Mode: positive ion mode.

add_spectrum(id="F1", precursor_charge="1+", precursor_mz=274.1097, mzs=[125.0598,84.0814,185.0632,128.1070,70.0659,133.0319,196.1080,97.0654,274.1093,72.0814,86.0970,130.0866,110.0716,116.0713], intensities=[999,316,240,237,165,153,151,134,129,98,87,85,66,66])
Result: By mass alone: 130.0866 C6H12NO2+, 128.1070 C7H14NO+, 125.0598 C7H9O2+, 116.0713 C5H10NO2+, 110.0716 C5H8N3+, 97.0654 C6H9O+, 86.0970 C5H12N+, 84.0814 C5H10N+, 72.0814 C4H10N+, 70.0659 C4H8N+. Possible markers: 84.0814 (lysine or pipecolate immonium), 70.0659 (proline immonium). Tentative formulas, best first: C12H20NO4S+, score 0.21. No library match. RT = 44 s

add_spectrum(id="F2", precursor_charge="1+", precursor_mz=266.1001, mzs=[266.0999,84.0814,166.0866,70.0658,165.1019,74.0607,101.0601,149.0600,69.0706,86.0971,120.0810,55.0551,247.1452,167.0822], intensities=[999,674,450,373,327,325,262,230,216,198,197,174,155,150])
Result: By mass alone: 120.0810 C8H10N+, 101.0601 C5H9O2+, 86.0971 C5H12N+, 84.0814 C5H10N+, 74.0607 C3H8NO+, 70.0658 C4H8N+, 69.0706 C5H9+. Possible markers: 120.0810 (phenylalanine immonium), 86.0971 (leucine or isoleucine immonium), 84.0814 (lysine or pipecolate immonium). No confident formula. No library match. RT = 61 s

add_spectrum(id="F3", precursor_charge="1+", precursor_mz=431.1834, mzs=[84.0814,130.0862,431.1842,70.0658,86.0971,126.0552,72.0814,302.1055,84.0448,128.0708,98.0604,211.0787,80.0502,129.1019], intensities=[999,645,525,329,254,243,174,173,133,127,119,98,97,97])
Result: By mass alone: 130.0862 C6H12NO2+, 128.0708 C6H10NO2+, 126.0552 C6H8NO2+, 98.0604 C5H8NO+, 86.0971 C5H12N+, 84.0814 C5H10N+, 84.0448 C4H6NO+, 80.0502 C5H6N+, 72.0814 C4H10N+, 70.0658 C4H8N+. Possible markers: 86.0971 (leucine or isoleucine immonium), 84.0814 (lysine or pipecolate immonium), 70.0658 (proline immonium). Tentative formulas, best first: C19H31N2O7S+, score 0.19. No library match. RT = 39 s

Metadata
Species: Rattus norvegicus
Mass spectrometer: Q Exactive
Strain: Sprague Dawley
Latitude and longitude as deposited: 42.06 N, 87.67 W
Material: feces
Time: time point 1
Treatment: prebiotic diet (GOS and polydextrose)
Extract: methanol-water methanol-water (1:1)
Method: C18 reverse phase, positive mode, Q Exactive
Dataset: ONR Primary - Stool and Plasma
Keywords: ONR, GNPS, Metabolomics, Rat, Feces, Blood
